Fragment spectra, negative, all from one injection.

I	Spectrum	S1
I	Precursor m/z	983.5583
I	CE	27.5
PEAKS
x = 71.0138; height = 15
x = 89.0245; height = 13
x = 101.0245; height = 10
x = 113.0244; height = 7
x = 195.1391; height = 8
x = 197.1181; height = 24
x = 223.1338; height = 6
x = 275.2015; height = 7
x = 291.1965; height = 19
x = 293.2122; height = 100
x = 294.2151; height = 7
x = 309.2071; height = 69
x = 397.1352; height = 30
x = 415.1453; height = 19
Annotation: Fragments with one fitting formula: 113.0244 C5H5O3-, 101.0245 C4H5O3-, 89.0245 C3H5O3-, 71.0138 C3H3O2-.

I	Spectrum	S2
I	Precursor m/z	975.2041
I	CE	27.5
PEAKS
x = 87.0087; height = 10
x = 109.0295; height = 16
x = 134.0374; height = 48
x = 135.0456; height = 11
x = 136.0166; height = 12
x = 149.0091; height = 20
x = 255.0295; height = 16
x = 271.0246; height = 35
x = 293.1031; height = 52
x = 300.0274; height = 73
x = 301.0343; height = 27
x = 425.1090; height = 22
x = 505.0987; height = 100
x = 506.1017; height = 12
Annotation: Fragments with one fitting formula: 109.0295 C6H5O2-, 87.0087 C3H3O3-.

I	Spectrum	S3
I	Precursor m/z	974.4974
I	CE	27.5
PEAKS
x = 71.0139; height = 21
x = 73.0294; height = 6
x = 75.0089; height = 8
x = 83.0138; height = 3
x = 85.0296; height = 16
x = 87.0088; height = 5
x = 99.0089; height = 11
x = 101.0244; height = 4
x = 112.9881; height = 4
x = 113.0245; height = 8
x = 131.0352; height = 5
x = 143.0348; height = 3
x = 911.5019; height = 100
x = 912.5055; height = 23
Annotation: Ion formula probably C47H76NO20-.

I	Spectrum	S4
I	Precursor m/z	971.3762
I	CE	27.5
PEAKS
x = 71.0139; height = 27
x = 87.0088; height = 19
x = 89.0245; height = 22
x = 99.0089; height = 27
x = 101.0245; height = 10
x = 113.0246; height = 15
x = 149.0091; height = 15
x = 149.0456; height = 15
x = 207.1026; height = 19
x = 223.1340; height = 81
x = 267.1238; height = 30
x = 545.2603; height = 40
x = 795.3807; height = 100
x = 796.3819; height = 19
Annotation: Fragments with one fitting formula: 113.0246 C5H5O3-, 101.0245 C4H5O3-, 99.0089 C4H3O3-, 89.0245 C3H5O3-, 87.0088 C3H3O3-, 71.0139 C3H3O2-. Commonly read as 113.0246 (hexuronic acid or hexose fragment), 89.0245 (lactate), though other structures fit.

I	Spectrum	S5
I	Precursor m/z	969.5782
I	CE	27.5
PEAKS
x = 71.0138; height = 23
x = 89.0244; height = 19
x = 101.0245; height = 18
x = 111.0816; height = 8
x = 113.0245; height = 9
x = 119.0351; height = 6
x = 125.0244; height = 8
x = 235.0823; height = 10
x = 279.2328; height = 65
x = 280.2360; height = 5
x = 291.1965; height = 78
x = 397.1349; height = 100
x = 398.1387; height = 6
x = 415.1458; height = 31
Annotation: Fragments with one fitting formula: 125.0244 C6H5O3-, 119.0351 C4H7O4-, 113.0245 C5H5O3-, 111.0816 C7H11O-, 101.0245 C4H5O3-, 89.0244 C3H5O3-, 71.0138 C3H3O2-. Commonly read as 89.0244 (lactate), though other structures fit.

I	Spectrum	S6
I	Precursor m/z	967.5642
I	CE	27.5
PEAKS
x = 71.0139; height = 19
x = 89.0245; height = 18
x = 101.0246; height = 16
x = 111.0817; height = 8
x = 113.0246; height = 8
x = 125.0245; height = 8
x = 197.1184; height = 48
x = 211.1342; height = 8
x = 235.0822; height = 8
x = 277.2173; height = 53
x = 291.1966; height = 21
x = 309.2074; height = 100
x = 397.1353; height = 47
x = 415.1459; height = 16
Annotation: Fragments with one fitting formula: 125.0245 C6H5O3-, 113.0246 C5H5O3-, 111.0817 C7H11O-, 101.0246 C4H5O3-, 89.0245 C3H5O3-, 71.0139 C3H3O2-. Commonly read as 89.0245 (lactate), though other structures fit.

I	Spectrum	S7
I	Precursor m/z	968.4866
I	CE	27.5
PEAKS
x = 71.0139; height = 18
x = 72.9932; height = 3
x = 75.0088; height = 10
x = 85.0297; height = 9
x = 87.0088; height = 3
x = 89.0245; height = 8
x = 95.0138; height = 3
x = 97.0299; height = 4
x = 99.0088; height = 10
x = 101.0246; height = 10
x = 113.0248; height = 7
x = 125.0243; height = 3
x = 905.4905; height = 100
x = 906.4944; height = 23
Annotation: Ion formula probably C48H74NO19-.

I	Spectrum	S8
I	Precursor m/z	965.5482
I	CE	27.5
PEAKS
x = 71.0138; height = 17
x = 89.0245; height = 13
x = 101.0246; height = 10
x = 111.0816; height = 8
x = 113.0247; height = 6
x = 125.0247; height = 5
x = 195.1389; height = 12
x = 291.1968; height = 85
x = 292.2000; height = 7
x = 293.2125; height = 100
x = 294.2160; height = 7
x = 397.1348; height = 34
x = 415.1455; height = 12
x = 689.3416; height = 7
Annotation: Ion formula probably C51H81O17-.
Assigned peaks: 689.3416 = C33H53O15-; 293.2125 = C18H29O3-; 291.1968 = C18H27O3-; 195.1389 = C12H19O2-; 125.0247 = C6H5O3-; 113.0247 = C5H5O3-; 111.0816 = C7H11O-; 101.0246 = C4H5O3-; 89.0245 = C3H5O3-; 71.0138 = C3H3O2-

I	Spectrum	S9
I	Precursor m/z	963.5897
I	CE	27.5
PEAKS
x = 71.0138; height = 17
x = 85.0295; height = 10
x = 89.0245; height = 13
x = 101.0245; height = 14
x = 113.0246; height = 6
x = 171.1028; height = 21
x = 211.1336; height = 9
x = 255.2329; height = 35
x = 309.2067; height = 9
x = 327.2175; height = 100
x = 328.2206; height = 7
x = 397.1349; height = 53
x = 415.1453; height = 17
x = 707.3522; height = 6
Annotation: Fragments with one fitting formula: 171.1028 C9H15O3-, 113.0246 C5H5O3-, 101.0245 C4H5O3-, 89.0245 C3H5O3-, 85.0295 C4H5O2-, 71.0138 C3H3O2-.

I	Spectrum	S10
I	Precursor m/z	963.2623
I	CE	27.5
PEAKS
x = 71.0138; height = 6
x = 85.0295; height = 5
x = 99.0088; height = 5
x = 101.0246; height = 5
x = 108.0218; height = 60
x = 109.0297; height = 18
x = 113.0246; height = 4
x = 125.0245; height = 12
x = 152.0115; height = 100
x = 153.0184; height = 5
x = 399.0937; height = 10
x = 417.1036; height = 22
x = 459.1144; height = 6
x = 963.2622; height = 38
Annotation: Ion formula probably C40H51O27-.
Assigned peaks: 963.2622 = C40H51O27- (precursor); 459.1144 = C19H23O13-; 399.0937 = C17H19O11-; 152.0115 = C7H4O4-•; 125.0245 = C6H5O3-; 113.0246 = C5H5O3-; 109.0297 = C6H5O2-; 108.0218 = C6H4O2-•; 101.0246 = C4H5O3-; 99.0088 = C4H3O3-; 85.0295 = C4H5O2-; 71.0138 = C3H3O2-

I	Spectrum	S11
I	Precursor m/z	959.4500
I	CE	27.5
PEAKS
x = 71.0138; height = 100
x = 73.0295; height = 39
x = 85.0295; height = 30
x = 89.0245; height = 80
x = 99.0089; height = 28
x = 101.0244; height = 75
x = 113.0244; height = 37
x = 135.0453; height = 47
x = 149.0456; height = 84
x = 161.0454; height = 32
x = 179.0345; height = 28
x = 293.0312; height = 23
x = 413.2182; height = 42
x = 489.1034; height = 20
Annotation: Fragments with one fitting formula: 113.0244 C5H5O3-, 101.0244 C4H5O3-, 99.0089 C4H3O3-, 89.0245 C3H5O3-, 85.0295 C4H5O2-, 73.0295 C3H5O2-, 71.0138 C3H3O2-. Commonly read as 113.0244 (hexuronic acid or hexose fragment), 89.0245 (lactate), though other structures fit.

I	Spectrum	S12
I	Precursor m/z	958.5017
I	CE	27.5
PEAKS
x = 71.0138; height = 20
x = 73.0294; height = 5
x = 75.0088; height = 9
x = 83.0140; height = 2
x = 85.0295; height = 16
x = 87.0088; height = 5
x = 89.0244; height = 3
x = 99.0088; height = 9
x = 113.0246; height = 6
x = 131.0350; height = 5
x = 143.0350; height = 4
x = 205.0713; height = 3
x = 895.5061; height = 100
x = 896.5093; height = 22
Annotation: Fragments with one fitting formula: 113.0246 C5H5O3-, 99.0088 C4H3O3-, 85.0295 C4H5O2-, 75.0088 C2H3O3-, 73.0294 C3H5O2-, 71.0138 C3H3O2-.

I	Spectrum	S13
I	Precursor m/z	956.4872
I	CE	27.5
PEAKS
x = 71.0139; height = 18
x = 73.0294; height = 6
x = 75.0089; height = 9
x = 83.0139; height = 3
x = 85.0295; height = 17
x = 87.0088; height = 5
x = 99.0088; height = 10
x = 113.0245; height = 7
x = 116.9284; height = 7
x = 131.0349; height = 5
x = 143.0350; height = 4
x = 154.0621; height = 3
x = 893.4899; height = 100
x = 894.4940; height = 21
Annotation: Fragments with one fitting formula: 113.0245 C5H5O3-, 99.0088 C4H3O3-, 85.0295 C4H5O2-, 75.0089 C2H3O3-, 73.0294 C3H5O2-, 71.0139 C3H3O2-.

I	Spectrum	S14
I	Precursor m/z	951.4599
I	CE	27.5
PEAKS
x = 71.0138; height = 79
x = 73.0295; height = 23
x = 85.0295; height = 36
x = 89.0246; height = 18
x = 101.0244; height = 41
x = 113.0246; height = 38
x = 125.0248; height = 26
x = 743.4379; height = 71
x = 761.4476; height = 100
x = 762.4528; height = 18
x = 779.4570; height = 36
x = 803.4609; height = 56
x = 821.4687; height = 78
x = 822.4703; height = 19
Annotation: Ion formula probably C48H71O19-.
Assigned peaks: 803.4609 = C44H67O13-; 743.4379 = C42H63O11-; 125.0248 = C6H5O3-; 113.0246 = C5H5O3-; 101.0244 = C4H5O3-; 89.0246 = C3H5O3-; 85.0295 = C4H5O2-; 73.0295 = C3H5O2-; 71.0138 = C3H3O2-

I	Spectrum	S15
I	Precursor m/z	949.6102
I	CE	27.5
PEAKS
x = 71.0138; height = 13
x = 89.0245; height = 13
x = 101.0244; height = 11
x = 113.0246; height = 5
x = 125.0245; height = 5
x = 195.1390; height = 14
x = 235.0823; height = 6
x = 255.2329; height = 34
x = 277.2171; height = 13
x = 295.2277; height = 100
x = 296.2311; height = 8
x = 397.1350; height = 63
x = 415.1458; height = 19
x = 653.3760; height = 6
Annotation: Fragments with one fitting formula: 125.0245 C6H5O3-, 113.0246 C5H5O3-, 101.0244 C4H5O3-, 89.0245 C3H5O3-, 71.0138 C3H3O2-.

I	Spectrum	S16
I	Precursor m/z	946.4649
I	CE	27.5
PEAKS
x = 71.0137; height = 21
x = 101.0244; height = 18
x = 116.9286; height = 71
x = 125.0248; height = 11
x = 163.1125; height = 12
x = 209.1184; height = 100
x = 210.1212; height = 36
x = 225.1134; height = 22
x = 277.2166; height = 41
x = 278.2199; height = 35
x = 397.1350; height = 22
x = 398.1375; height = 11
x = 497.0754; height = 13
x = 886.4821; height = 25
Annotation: Fragments with one fitting formula: 125.0248 C6H5O3-, 101.0244 C4H5O3-, 71.0137 C3H3O2-.

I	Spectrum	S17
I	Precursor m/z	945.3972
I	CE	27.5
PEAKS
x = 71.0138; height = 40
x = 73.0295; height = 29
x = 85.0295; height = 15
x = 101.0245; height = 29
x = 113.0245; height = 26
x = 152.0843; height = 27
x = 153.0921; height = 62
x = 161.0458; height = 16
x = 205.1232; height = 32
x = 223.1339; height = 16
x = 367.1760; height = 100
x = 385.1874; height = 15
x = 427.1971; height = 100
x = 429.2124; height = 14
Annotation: Fragments with one fitting formula: 161.0458 C6H9O5-, 113.0245 C5H5O3-, 101.0245 C4H5O3-, 85.0295 C4H5O2-, 73.0295 C3H5O2-, 71.0138 C3H3O2-. Commonly read as 161.0458 (hexose fragment), 113.0245 (hexuronic acid or hexose fragment), though other structures fit.

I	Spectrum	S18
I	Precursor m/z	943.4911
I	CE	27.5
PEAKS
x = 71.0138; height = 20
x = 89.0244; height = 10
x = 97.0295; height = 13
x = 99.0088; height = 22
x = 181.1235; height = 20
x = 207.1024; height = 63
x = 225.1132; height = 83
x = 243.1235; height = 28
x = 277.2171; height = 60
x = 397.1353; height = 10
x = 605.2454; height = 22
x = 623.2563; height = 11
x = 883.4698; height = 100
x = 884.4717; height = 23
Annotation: Ion formula probably C47H75O19-.
Assigned peaks: 883.4698 = C45H71O17- (loss of C2H4O2); 623.2563 = C27H43O16-; 605.2454 = C27H41O15-; 397.1353 = C15H25O12-; 277.2171 = C18H29O2-; 243.1235 = C12H19O5-; 225.1132 = C12H17O4-; 207.1024 = C12H15O3-; 181.1235 = C11H17O2-; 99.0088 = C4H3O3-; 97.0295 = C5H5O2-; 89.0244 = C3H5O3-; 71.0138 = C3H3O2-

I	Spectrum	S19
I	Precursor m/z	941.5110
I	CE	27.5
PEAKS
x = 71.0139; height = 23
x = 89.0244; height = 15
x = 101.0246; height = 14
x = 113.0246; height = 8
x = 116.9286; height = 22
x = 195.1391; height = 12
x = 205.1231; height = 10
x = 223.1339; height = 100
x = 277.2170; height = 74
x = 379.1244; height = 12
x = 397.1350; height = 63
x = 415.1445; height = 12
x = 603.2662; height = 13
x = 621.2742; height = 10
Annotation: Fragments with one fitting formula: 113.0246 C5H5O3-, 101.0246 C4H5O3-, 89.0244 C3H5O3-, 71.0139 C3H3O2-. Commonly read as 89.0244 (lactate), though other structures fit.

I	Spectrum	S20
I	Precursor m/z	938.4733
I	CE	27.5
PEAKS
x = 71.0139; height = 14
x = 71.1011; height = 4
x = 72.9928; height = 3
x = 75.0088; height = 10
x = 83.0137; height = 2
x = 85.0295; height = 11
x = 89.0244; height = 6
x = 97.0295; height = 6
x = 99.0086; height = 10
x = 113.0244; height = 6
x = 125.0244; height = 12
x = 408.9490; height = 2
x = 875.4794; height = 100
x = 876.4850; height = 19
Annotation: Fragments with one fitting formula: 125.0244 C6H5O3-, 113.0244 C5H5O3-, 99.0086 C4H3O3-, 97.0295 C5H5O2-, 89.0244 C3H5O3-, 85.0295 C4H5O2-, 75.0088 C2H3O3-, 71.0139 C3H3O2-.

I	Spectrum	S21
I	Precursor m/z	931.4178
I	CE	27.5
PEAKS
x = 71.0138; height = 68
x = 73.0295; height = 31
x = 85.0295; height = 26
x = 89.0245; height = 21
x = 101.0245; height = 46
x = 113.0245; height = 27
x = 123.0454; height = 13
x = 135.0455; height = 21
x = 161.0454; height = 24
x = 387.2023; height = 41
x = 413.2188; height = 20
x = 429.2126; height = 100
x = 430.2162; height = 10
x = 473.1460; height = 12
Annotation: Fragments with one fitting formula: 123.0454 C7H7O2-, 113.0245 C5H5O3-, 101.0245 C4H5O3-, 89.0245 C3H5O3-, 85.0295 C4H5O2-, 73.0295 C3H5O2-, 71.0138 C3H3O2-. Commonly read as 113.0245 (hexuronic acid or hexose fragment), 89.0245 (lactate), though other structures fit.

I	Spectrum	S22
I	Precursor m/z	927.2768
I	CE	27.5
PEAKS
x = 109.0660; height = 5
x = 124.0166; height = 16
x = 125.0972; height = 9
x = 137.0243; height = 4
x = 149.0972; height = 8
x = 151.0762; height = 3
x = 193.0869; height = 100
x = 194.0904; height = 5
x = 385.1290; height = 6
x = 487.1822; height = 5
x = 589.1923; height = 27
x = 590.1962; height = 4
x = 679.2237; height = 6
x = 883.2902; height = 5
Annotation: Fragments with one fitting formula: 149.0972 C10H13O-, 125.0972 C8H13O-, 109.0660 C7H9O-.

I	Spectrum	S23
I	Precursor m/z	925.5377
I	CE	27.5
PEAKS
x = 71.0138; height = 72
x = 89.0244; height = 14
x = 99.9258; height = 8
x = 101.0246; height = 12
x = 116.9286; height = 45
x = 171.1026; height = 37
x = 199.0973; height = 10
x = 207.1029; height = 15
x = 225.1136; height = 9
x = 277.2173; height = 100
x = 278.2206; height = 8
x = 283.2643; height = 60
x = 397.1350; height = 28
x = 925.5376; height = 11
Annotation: Fragments with one fitting formula: 101.0246 C4H5O3-, 89.0244 C3H5O3-, 71.0138 C3H3O2-.

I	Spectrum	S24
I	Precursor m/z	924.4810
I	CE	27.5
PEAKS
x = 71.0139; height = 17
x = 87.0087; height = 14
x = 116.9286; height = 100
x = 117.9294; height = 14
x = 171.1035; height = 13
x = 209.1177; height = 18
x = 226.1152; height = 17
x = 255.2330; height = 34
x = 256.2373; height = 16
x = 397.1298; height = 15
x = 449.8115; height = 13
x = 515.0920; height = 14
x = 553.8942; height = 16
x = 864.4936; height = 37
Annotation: Fragments with one fitting formula: 171.1035 C9H15O3-, 87.0087 C3H3O3-, 71.0139 C3H3O2-.

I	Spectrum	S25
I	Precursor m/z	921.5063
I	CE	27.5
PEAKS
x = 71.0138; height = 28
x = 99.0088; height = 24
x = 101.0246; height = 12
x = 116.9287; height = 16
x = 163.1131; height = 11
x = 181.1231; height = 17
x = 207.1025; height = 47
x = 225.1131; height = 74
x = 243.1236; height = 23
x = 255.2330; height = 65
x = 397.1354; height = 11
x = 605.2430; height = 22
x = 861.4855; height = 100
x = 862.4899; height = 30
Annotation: Ion formula probably C45H77O19-.
Assigned peaks: 861.4855 = C43H73O17- (loss of C2H4O2); 397.1354 = C15H25O12-; 255.2330 = C16H31O2-; 243.1236 = C12H19O5-; 225.1131 = C12H17O4-; 207.1025 = C12H15O3-; 181.1231 = C11H17O2-; 163.1131 = C11H15O-; 101.0246 = C4H5O3-; 99.0088 = C4H3O3-; 71.0138 = C3H3O2-

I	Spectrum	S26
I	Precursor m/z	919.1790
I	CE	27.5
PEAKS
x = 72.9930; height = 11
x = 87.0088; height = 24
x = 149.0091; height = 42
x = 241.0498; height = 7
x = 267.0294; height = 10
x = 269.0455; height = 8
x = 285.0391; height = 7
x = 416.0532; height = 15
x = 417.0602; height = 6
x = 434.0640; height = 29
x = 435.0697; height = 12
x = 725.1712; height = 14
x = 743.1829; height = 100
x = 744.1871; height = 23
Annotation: Ion formula probably C40H39O25-.
Assigned peaks: 743.1829 = C35H35O18-; 269.0455 = C15H9O5-; 149.0091 = C4H5O6-; 87.0088 = C3H3O3-; 72.9930 = C2HO3-

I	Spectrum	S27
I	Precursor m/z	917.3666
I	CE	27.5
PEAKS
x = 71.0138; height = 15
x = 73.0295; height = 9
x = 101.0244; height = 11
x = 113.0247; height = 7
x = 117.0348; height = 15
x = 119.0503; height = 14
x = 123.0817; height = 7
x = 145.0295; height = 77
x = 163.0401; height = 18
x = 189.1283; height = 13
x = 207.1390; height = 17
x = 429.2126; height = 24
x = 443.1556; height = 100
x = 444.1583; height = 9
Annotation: Fragments with one fitting formula: 123.0817 C8H11O-, 119.0503 C8H7O-, 113.0247 C5H5O3-, 101.0244 C4H5O3-, 73.0295 C3H5O2-, 71.0138 C3H3O2-.

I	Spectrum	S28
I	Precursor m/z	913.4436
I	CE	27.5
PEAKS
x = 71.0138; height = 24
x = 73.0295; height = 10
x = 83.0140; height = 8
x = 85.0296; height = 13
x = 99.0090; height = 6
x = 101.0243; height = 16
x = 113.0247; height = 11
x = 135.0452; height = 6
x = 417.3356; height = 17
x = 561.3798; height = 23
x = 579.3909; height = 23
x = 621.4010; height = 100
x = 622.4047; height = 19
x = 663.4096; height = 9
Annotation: Ion formula probably C45H69O19-. Likely class: Steroids and steroid derivatives.
Assigned peaks: 621.4010 = C35H57O9-; 579.3909 = C33H55O8-; 561.3798 = C33H53O7-; 135.0452 = C8H7O2-; 113.0247 = C5H5O3-; 101.0243 = C4H5O3-; 99.0090 = C4H3O3-; 85.0296 = C4H5O2-; 83.0140 = C4H3O2-; 73.0295 = C3H5O2-; 71.0138 = C3H3O2-

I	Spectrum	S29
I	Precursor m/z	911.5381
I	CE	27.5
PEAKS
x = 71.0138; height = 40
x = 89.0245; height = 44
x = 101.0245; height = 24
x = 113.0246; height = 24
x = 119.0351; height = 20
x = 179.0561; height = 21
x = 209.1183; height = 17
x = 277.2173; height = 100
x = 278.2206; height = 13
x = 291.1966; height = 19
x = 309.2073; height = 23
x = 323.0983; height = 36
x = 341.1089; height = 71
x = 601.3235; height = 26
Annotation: Fragments with one fitting formula: 119.0351 C4H7O4-, 113.0246 C5H5O3-, 101.0245 C4H5O3-, 89.0245 C3H5O3-, 71.0138 C3H3O2-. Commonly read as 113.0246 (hexuronic acid or hexose fragment), 89.0245 (lactate), though other structures fit.

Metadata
Study organism: Pterocarpus macrocarpus
MS platform: Q Exactive
Dataset: Reference metabolome of Pterocarpus macrocarpus, several tissues, redundant spectra removed
